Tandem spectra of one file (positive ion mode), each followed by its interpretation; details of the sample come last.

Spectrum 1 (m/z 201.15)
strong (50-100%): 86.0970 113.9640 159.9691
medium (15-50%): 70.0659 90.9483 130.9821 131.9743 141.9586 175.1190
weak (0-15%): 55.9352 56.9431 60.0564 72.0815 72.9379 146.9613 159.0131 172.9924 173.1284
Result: No confident formula. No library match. Retention time: 78 s.

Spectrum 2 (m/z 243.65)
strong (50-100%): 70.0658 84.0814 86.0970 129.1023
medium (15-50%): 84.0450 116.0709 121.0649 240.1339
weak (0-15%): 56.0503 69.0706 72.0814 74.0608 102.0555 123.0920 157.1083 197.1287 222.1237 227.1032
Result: No confident formula. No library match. Retention time: 90 s.

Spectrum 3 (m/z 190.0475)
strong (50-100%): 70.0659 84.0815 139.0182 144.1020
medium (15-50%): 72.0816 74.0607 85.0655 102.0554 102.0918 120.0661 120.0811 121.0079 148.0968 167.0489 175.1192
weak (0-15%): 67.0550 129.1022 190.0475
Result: Low-mass fragments fit 102.0554 C4H8NO2+. No confident formula. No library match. Retention time: 33 s.

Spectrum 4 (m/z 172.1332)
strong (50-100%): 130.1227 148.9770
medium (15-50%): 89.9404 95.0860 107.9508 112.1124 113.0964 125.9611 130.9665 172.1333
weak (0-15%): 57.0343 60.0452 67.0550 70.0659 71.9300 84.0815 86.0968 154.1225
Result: Low-mass fragments fit 130.1227 C7H16NO+, 113.0964 C7H13O+, 112.1124 C7H14N+, 95.0860 C7H11+, 86.0968 C5H12N+, 84.0815 C5H10N+. No confident formula. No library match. Retention time: 50 s.

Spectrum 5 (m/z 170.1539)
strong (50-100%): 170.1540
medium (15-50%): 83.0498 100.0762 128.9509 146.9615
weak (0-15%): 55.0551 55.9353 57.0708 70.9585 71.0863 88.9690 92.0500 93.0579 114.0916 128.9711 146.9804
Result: Low-mass fragments fit 100.0762 C5H10NO+, 83.0498 C5H7O+. No confident formula. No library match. Retention time: 179 s.

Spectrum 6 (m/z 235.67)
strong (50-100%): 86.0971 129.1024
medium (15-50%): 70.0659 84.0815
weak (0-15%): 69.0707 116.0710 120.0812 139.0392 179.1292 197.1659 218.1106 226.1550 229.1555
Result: No confident formula. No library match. Retention time: 128 s.

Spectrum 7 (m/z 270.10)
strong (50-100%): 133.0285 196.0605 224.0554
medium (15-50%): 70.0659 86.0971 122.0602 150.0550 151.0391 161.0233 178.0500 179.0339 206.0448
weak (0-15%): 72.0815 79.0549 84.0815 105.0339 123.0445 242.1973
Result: Reads as calcium adduct ion (CaC9H18N4O3+). (p = 0.56). Retention time: 94 s.

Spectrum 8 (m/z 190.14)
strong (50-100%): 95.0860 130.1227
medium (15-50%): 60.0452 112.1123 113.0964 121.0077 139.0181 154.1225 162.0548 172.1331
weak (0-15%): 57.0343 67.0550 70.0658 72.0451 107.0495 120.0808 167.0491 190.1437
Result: No confident formula. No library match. Retention time: 49 s.

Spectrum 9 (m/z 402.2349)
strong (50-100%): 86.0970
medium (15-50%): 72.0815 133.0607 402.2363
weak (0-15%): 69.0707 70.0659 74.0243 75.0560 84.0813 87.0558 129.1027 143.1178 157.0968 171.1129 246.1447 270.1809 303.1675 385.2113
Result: Low-mass fragments fit 86.0970 C5H12N+. Possible markers: 86.0970 (leucine or isoleucine immonium). No confident formula. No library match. Retention time: 93 s.

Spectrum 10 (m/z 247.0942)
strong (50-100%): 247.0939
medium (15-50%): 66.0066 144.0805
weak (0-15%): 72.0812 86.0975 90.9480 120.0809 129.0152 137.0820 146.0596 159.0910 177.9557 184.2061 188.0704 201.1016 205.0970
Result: Low-mass fragments fit 72.0812 C4H10N+. No confident formula. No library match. Retention time: 143 s.

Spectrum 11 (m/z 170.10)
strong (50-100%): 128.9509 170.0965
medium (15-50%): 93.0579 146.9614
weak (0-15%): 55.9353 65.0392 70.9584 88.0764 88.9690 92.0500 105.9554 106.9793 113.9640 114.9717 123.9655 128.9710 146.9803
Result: No confident formula. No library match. Retention time: 164 s.

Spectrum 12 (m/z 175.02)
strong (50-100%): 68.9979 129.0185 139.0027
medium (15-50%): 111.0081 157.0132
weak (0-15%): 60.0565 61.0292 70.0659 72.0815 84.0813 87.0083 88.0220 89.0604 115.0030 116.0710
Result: No confident formula. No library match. Retention time: 17 s.

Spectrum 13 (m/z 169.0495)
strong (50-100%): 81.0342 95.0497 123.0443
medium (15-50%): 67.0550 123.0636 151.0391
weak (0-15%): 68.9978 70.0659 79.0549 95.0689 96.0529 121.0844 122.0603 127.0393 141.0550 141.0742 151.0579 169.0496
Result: Low-mass fragments fit 151.0391 C8H7O3+, 123.0443 C7H7O2+, 95.0497 C6H7O+, 81.0342 C5H5O+, 79.0549 C6H7+. No confident formula. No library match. Retention time: 32 s.

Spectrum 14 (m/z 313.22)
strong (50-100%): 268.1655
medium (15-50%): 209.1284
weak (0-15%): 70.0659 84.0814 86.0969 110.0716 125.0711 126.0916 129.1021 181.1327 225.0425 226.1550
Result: Low-mass fragments fit 84.0814 C5H10N+. No confident formula. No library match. Retention time: 91 s.

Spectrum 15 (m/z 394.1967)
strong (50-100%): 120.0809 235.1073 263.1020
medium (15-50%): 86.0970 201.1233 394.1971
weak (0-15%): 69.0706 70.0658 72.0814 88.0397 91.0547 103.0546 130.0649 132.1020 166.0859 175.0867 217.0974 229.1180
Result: Low-mass fragments fit 132.1020 C6H14NO2+, 120.0809 C8H10N+, 91.0547 C7H7+, 88.0397 C3H6NO2+, 86.0970 C5H12N+, 72.0814 C4H10N+, 70.0658 C4H8N+. Possible markers: 120.0809 (phenylalanine immonium), 86.0970 (leucine or isoleucine immonium). No confident formula. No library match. Retention time: 139 s.

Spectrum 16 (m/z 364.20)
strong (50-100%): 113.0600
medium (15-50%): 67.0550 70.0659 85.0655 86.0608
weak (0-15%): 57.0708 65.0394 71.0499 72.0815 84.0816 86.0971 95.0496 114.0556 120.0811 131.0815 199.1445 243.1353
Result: Low-mass fragments fit 120.0811 C8H10N+, 113.0600 C6H9O2+, 95.0496 C6H7O+, 86.0971 C5H12N+, 86.0608 C4H8NO+. No confident formula. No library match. Retention time: 134 s.

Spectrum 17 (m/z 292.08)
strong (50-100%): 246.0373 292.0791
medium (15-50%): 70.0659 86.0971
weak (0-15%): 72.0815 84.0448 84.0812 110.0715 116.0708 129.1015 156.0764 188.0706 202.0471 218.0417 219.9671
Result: Low-mass fragments fit 116.0708 C5H10NO2+, 110.0715 C5H8N3+, 86.0971 C5H12N+, 84.0812 C5H10N+, 84.0448 C4H6NO+. Possible markers: 86.0971 (leucine or isoleucine immonium). No confident formula. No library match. Retention time: 95 s.

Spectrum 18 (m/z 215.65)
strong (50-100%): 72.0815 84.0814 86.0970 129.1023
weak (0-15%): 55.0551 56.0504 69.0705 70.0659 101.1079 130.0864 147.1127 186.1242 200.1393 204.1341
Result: No confident formula. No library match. Retention time: 90 s.

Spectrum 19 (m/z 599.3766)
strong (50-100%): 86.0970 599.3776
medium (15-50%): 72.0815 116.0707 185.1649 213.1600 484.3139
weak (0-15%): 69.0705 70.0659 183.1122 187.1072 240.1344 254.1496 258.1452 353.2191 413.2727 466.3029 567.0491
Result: Low-mass fragments fit 116.0707 C5H10NO2+, 86.0970 C5H12N+. Possible markers: 86.0970 (leucine or isoleucine immonium). No confident formula. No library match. Retention time: 135 s.

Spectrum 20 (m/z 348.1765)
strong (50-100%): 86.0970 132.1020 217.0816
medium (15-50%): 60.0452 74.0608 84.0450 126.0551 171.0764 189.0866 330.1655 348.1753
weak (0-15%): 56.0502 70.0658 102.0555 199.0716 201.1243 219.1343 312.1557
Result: Low-mass fragments fit 171.0764 C7H11N2O3+, 132.1020 C6H14NO2+, 126.0551 C6H8NO2+, 102.0555 C4H8NO2+, 86.0970 C5H12N+, 84.0450 C4H6NO+, 70.0658 C4H8N+. Possible markers: 86.0970 (leucine or isoleucine immonium), 84.0450 (glutamate or glutamine fragment). No confident formula. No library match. Retention time: 79 s.

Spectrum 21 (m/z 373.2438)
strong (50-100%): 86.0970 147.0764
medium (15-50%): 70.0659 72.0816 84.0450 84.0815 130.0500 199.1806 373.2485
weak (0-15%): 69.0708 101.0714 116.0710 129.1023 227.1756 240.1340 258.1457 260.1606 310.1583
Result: Low-mass fragments fit 130.0500 C5H8NO3+, 129.1023 C6H13N2O+, 116.0710 C5H10NO2+, 86.0970 C5H12N+, 84.0815 C5H10N+, 84.0450 C4H6NO+. Possible markers: 86.0970 (leucine or isoleucine immonium), 84.0815 (lysine or pipecolate immonium), 84.0450 (glutamate or glutamine fragment). No confident formula. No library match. Retention time: 87 s.

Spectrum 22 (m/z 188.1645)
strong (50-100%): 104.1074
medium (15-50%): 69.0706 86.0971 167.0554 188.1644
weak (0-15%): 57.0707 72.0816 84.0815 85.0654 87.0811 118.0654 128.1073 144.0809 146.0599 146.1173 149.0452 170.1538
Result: Low-mass fragments fit 128.1073 C7H14NO+, 104.1074 C5H14NO+, 87.0811 C5H11O+, 86.0971 C5H12N+, 85.0654 C5H9O+. Possible markers: 104.1074 (choline), 86.0971 (leucine or isoleucine immonium). No confident formula. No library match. Retention time: 123 s.

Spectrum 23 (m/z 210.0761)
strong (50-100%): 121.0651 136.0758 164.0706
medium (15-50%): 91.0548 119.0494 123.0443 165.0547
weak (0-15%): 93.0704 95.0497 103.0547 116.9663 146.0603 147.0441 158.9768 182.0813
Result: Low-mass fragments fit 136.0758 C8H10NO+, 123.0443 C7H7O2+, 121.0651 C8H9O+, 95.0497 C6H7O+, 93.0704 C7H9+, 91.0548 C7H7+. Possible markers: 136.0758 (tyrosine immonium), 91.0548 (benzyl or tropylium). No confident formula. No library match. Retention time: 61 s.

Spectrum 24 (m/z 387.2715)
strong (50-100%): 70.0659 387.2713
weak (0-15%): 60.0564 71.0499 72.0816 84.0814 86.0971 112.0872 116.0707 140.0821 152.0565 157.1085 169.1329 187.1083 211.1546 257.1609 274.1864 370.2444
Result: Low-mass fragments fit 157.1085 C6H13N4O+, 140.0821 C6H10N3O+, 116.0707 C5H10NO2+, 112.0872 C5H10N3+, 86.0971 C5H12N+, 84.0814 C5H10N+. No confident formula. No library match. Retention time: 84 s.

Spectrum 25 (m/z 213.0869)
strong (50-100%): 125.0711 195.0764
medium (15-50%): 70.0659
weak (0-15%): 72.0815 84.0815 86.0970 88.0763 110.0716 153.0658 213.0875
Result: Low-mass fragments fit 125.0711 C6H9N2O+, 88.0763 C4H10NO+. No confident formula. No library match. Retention time: 28 s.

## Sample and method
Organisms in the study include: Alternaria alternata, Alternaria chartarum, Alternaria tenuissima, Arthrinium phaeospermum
Mass spectrometer: Q Exactive Plus
Preparation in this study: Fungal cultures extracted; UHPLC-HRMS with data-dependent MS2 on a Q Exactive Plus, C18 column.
Method: UHPLC-HRMS ddMS2 C18 Q Exactive Plus
Dataset: environmental fungi dataset 01
MassIVE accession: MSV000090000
